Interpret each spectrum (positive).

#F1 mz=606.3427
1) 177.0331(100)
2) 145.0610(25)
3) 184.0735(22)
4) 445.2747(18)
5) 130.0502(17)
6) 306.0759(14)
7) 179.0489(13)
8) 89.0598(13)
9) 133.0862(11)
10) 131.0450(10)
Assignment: By mass alone: 145.0610 C5H9N2O3+, 133.0862 C6H13O3+, 130.0502 C5H8NO3+, 89.0598 C4H9O2+. No confident formula. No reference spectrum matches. Observed at 9.0 min.

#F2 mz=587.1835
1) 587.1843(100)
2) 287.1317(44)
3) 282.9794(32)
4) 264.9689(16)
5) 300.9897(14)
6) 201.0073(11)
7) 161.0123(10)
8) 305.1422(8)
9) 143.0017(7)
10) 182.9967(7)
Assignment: Tentative formulas, best first: C24H35N4O9S2+ (score 0.12, explains 93%). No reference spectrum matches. Observed at 8.5 min.

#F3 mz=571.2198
1) 345.2045(100) C19H30NaO4+
2) 184.0738(21) C9H12O4+•
3) 104.1071(18)
4) 101.0598(13) C5H9O2+
5) 86.0966(4)
6) 185.0773(2)
7) 115.0369(2)
8) 105.1107(2)
9) 249.0044(2)
10) 284.1161(2)
Assignment: Tentatively the lipid SQMG 16:4 (C25H40O11S, [M+Na]+). Another ion of the same compound would help confirm this. Observed at 8.8 min.

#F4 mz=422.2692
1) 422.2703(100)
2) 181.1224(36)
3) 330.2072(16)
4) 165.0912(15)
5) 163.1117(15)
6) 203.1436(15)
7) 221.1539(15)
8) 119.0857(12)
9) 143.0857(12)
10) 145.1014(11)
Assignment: Tentative formulas, best first: C27H36NO3+ (score 0.89, explains 100%). Under C27H36NO3+: main product ions: 330.2072 C20H28NO3+, 221.1539 C14H21O2+, 203.1436 C14H19O+, 181.1224 C11H17O2+, 165.0912 C10H13O2+, 163.1117 C11H15O+, 145.1014 C11H13+, 143.0857 C11H11+, 119.0857 C9H11+. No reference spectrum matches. Observed at 8.1 min.

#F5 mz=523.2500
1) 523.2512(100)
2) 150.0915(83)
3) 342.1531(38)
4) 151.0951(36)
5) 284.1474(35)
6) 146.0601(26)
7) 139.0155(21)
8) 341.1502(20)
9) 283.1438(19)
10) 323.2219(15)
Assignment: By mass alone: 150.0915 C9H12NO+. No confident formula. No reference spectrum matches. Observed at 8.0 min.

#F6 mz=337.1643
1) 235.1331(100) C14H19O3+ (C4H6O3 lost)
2) 277.1433(78) C16H21O4+ (C2H4O2 lost)
3) 337.1639(32) C18H25O6+ precursor
4) 193.0860(25) C11H13O3+ (C7H12O3 lost)
5) 305.2110(21)
6) 151.0755(20) C9H11O2+ (C9H14O4 lost)
7) 151.0392(19) C8H7O3+ (C10H18O3 lost)
8) 137.0235(15) C7H5O3+
9) 153.0546(13) C8H9O3+ (C10H16O3 lost)
10) 97.0285(13) C5H5O2+
Assignment: Ion formula probably C18H25O6+. Observed at 8.6 min.

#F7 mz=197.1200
1) 179.1068(100) C11H15O2+ (H2O lost)
2) 197.1173(79) C11H17O3+ precursor
3) 135.1169(55) C10H15+ (CH2O3 lost)
4) 133.1012(37) C10H13+ (CH2O2 + H2O lost)
5) 107.0856(37) C8H11+ (C3H6O3 lost)
6) 161.0963(31) C11H13O+ (2 H2O lost)
7) 93.0700(11) C7H9+ (C4H8O3 lost)
8) 105.0699(6) C8H9+ (C3H8O3 lost)
9) 137.0962(6) C9H13O+ (C2H4O2 lost)
10) 109.1013(6) C8H13+ (C3H4O3 lost)
Assignment: C11H17O3+; most likely C11H16O3 as [M+H]+. No structure assigned. Observed at 8.2 min.
Possible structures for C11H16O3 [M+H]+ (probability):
  Loliolide, CC1(C)CC(O)CC2(C)OC(=O)C=C12 (0.29)
  none of these (0.71)

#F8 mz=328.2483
1) 158.1179(100) C8H16NO2+ (C10H18O2 lost)
2) 176.1284(43) C8H18NO3+ (C10H16O lost)
3) 328.2485(36) C18H34NO4+ precursor
4) 140.1072(29) C8H14NO+ (C10H20O3 lost)
5) 310.2373(14) C18H32NO3+ (H2O lost)
6) 99.0805(5) C6H11O+
7) 123.0806(5) C8H11O+
8) 141.0912(5) C8H13O2+ (C10H21NO2 lost)
9) 95.0857(4) C7H11+
10) 81.0701(4)
Assignment: [M+H]+ of C18H33NO4; probably CC(C)CC1NC(=O)CCCCCCCC(C)OC(=O)CC1O or a near isomer. Observed at 8.9 min.
Possible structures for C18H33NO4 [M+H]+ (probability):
  CC(C)CC1NC(=O)CCCCCCCC(C)OC(=O)CC1O (0.32)
  none of these (0.68)

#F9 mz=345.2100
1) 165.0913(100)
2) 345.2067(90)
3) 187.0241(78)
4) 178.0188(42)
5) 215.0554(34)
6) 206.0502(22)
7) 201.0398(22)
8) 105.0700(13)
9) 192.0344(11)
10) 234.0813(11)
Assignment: By mass alone: 105.0700 C8H9+. No confident formula. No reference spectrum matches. Observed at 8.9 min.

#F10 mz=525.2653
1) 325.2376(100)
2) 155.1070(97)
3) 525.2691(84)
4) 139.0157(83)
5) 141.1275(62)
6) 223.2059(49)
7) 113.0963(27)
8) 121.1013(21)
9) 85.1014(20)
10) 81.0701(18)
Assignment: Tentative formulas, best first: C24H46O8PS+ (score 0.63, explains 97%). The first would be C24H45O8PS as [M+H]+. Under C24H46O8PS+: assigned ions: 325.2376 C19H33O4+, 223.2059 C15H27O+, 155.1070 C9H15O2+, 141.1275 C9H17O+, 139.0157 C3H8O4P+, 121.1013 C9H13+, 113.0963 C7H13O+, 85.1014 C6H13+, 81.0701 C6H9+. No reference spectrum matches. Observed at 8.3 min.

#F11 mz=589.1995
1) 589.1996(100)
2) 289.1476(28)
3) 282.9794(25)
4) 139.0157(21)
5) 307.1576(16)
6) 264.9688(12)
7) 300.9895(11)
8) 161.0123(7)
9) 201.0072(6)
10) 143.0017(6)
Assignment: No confident formula. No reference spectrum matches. Observed at 9.1 min.

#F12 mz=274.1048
1) 274.1043(100) C13H17NNaO4+ precursor
2) 121.1011(71) C9H13+ (C4H4NNaO4 lost)
3) 214.1803(43)
4) 233.1036(34)
5) 99.0806(33) C6H11O+ (C7H6NNaO3 lost)
6) 95.0858(21) C7H11+ (C6H6NNaO4 lost)
7) 85.0649(18) C5H9O+ (C8H8NNaO3 lost)
8) 125.0961(17) C8H13O+ (C5H4NNaO3 lost)
9) 93.0700(13) C7H9+ (C6H8NNaO4 lost)
10) 231.0871(13) C11H14NNaO3+•
Assignment: Ion formula probably C13H17NNaO4+. Observed at 7.9 min.

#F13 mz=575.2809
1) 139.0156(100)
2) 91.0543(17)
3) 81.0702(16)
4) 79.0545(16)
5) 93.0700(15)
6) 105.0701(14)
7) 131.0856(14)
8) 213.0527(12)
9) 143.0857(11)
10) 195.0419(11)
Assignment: By mass alone: 143.0857 C11H11+, 131.0856 C10H11+, 105.0701 C8H9+, 93.0700 C7H9+, 91.0543 C7H7+, 81.0702 C6H9+, 79.0545 C6H7+. Possible markers: 91.0543 (benzyl or tropylium). Tentative formulas, best first: C24H48O13P+ (score 0.38, explains 100%); C29H44NaO10+ (score 0.09, explains 100%). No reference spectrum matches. Observed at 8.2 min.

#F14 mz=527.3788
1) 309.2420(100)
2) 103.0754(99) C5H11O2+
3) 139.0155(93)
4) 117.0911(65) C6H13O2+
5) 89.0599(51) C4H9O2+
6) 201.0345(48)
7) 161.1173(37) C8H17O3+
8) 133.0860(28) C6H13O3+
9) 101.0599(20) C5H9O2+
10) 83.0856(19) C6H11+
Assignment: C26H55O10+; most likely C26H54O10 as [M+H]+. No structure assigned. Observed at 7.8 min.

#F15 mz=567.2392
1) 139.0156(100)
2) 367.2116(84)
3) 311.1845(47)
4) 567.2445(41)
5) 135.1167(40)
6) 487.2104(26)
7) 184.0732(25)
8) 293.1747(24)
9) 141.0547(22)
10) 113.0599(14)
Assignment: By mass alone: 141.0547 C7H9O3+, 135.1167 C10H15+, 113.0599 C6H9O2+. Tentative formulas, best first: C27H44KO8S+ (score 0.09, explains 100%). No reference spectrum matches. Observed at 7.2 min.

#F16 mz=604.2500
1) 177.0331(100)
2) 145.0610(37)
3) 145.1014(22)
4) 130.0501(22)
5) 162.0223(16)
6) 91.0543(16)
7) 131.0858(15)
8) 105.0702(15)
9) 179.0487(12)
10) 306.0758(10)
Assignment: By mass alone: 145.1014 C11H13+, 145.0610 C5H9N2O3+, 131.0858 C10H11+, 130.0501 C5H8NO3+, 105.0702 C8H9+, 91.0543 C7H7+. Possible markers: 91.0543 (benzyl or tropylium). Tentative formulas, best first: C21H42N5O13S+ (score 0.32, explains 100%). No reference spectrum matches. Observed at 8.4 min.

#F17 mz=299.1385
1) 150.0915(100) C9H12NO+ (C8H7NO2 lost)
2) 162.0551(75) C9H8NO2+ (C8H11NO lost)
3) 299.1385(73) C17H19N2O3+ precursor
4) 257.1283(14) C15H17N2O2+ (C2H2O lost)
5) 108.0808(12) C7H10N+ (C10H9NO3 lost)
6) 138.0915(11) C8H12NO+ (C9H7NO2 lost)
7) 120.0445(9) C7H6NO+ (C10H13NO2 lost)
8) 229.1337(8) C14H17N2O+ (C3H2O2 lost)
9) 110.0966(7) C7H12N+ (C10H7NO3 lost)
10) 122.0967(5) C8H12N+ (C9H7NO3 lost)
Assignment: Ion formula probably C17H19N2O3+. This scan alone may not settle the call. Observed at 7.5 min.

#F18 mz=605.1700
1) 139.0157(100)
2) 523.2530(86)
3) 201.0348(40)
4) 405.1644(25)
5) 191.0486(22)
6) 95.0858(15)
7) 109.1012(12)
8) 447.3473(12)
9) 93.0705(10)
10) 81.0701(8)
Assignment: By mass alone: 109.1012 C8H13+, 95.0858 C7H11+, 93.0705 C7H9+, 81.0701 C6H9+. No confident formula. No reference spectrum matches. Observed at 8.2 min.

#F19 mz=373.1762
1) 204.0659(100) C11H10NO3+ (C9H15NO2 lost)
2) 172.0396(25) C10H6NO2+
3) 150.0915(9) C9H12NO+
4) 341.1510(9) C19H21N2O4+ (CH4O lost)
5) 324.1526(5)
6) 296.1571(4)
7) 95.0493(4)
8) 104.1071(4)
9) 121.1013(3)
10) 107.0858(3)
Assignment: Ion formula probably C20H25N2O5+. Observed at 8.2 min.

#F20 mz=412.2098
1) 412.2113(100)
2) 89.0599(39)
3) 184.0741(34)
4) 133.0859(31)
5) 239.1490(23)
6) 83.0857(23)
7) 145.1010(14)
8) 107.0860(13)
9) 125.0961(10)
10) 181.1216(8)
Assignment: By mass alone: 145.1010 C11H13+, 133.0859 C6H13O3+, 125.0961 C8H13O+, 107.0860 C8H11+, 89.0599 C4H9O2+, 83.0857 C6H11+. Possible markers: 133.0859 (polyethylene glycol unit), 89.0599 (polyethylene glycol unit). Tentative formulas, best first: C17H35NO8P+ (score 0.12, explains 96%). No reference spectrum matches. Observed at 7.5 min.

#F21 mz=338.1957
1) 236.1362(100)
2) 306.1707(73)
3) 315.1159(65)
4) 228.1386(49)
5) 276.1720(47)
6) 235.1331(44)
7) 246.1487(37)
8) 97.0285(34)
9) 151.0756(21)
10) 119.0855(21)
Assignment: Precursor loses CH4O to 306.1707. By mass alone: 119.0855 C9H11+, 97.0285 C5H5O2+. No confident formula. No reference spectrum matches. Observed at 7.6 min.

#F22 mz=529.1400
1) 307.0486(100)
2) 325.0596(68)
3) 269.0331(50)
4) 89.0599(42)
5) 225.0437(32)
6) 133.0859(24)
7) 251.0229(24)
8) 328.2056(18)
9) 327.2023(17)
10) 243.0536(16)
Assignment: By mass alone: 133.0859 C6H13O3+, 89.0599 C4H9O2+. Possible markers: 133.0859 (polyethylene glycol unit), 89.0599 (polyethylene glycol unit). No confident formula. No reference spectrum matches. Observed at 8.9 min.

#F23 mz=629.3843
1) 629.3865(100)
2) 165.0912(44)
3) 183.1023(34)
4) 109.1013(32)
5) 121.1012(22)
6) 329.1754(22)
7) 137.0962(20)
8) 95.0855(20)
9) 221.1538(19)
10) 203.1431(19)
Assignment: Tentative formulas, best first: C40H53O6+ (score 0.65, explains 100%). The first would be C40H52O6 as [M+H]+. Under C40H53O6+: main product ions: 329.1754 C20H25O4+, 221.1538 C14H21O2+, 203.1431 C14H19O+, 183.1023 C10H15O3+, 165.0912 C10H13O2+, 137.0962 C9H13O+, 121.1012 C9H13+, 109.1013 C8H13+, 95.0855 C7H11+. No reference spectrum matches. Observed at 8.7 min.

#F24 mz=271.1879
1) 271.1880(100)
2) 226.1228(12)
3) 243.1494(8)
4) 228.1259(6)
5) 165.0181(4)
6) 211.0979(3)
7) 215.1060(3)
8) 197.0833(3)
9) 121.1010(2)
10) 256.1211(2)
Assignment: Ion formula probably C13H28NaO4+. Another ion of the same compound would help confirm this. Observed at 8.1 min.

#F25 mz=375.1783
1) 375.1770(100) C19H28NaO6+ precursor
2) 315.1562(84) C17H24NaO4+ (C2H4O2 lost)
3) 151.0369(5) C6H8NaO3+
4) 121.1011(3)
5) 343.1523(2)
6) 95.0489(2)
7) 334.1330(2)
8) 149.0955(2)
Assignment: C19H28NaO6+; most likely C19H28O6 as [M+Na]+. No structure assigned. Observed at 7.5 min.

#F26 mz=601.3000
1) 283.1442(100) C17H19N2O2+
2) 146.0601(75) C9H8NO+
3) 164.0705(48) C9H10NO2+
4) 196.0969(46) C10H14NO3+
5) 404.1444(35)
6) 87.0443(26) C4H7O2+
7) 145.1014(23) C11H13+
8) 283.2054(22) C20H27O+
9) 108.0809(22) C7H10N+
10) 91.0543(21) C7H7+
Assignment: Ion formula probably C34H41N4O6+. This scan alone may not settle the call. Observed at 8.2 min.

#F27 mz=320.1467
1) 320.1484(100) C15H23NNaO5+ precursor
2) 89.0598(81) C4H9O2+
3) 91.0543(21) C7H7+
4) 302.2122(20)
5) 232.0950(16) C11H15NNaO3+ (C4H8O2 lost)
6) 124.0759(15) C7H10NO+ (C8H13NaO4 lost)
7) 302.1797(7)
8) 261.1492(6)
9) 107.0857(5) C8H11+
10) 149.0966(5) C10H13O+ (C5H10NNaO4 lost)
Assignment: Ion formula probably C15H23NNaO5+. Observed at 7.7 min.

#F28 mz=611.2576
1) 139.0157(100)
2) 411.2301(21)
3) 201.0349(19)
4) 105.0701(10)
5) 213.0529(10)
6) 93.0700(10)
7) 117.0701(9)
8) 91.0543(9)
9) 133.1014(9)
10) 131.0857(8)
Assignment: By mass alone: 133.1014 C10H13+, 131.0857 C10H11+, 117.0701 C9H9+, 105.0701 C8H9+, 93.0700 C7H9+, 91.0543 C7H7+. Tentative formulas, best first: C30H40N2NaO10+ (score 0.12, explains 100%). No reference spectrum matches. Observed at 8.7 min.

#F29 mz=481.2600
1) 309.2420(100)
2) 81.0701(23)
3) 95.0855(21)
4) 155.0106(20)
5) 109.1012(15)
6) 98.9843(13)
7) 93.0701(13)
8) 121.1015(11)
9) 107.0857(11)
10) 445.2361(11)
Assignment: By mass alone: 121.1015 C9H13+, 109.1012 C8H13+, 107.0857 C8H11+, 95.0855 C7H11+, 93.0701 C7H9+, 81.0701 C6H9+. Tentative formulas, best first: C20H42NaO11+ (score 0.19, explains 95%). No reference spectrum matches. Observed at 8.1 min.

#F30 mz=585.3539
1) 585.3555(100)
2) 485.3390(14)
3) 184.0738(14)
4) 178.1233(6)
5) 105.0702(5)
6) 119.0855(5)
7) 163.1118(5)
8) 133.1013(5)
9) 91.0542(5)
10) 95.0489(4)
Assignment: By mass alone: 163.1118 C11H15O+, 133.1013 C10H13+, 119.0855 C9H11+, 105.0702 C8H9+, 91.0542 C7H7+. Possible markers: 91.0542 (benzyl or tropylium). No confident formula. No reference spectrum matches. Observed at 7.4 min.

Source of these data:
Sample origin: Pseudo-nitzschia hasleana
MS platform: Q-Exactive
Material: culture dissolved organic matter
Extract: unfiltered
Data set: Pseudonitzschia Metabolomes
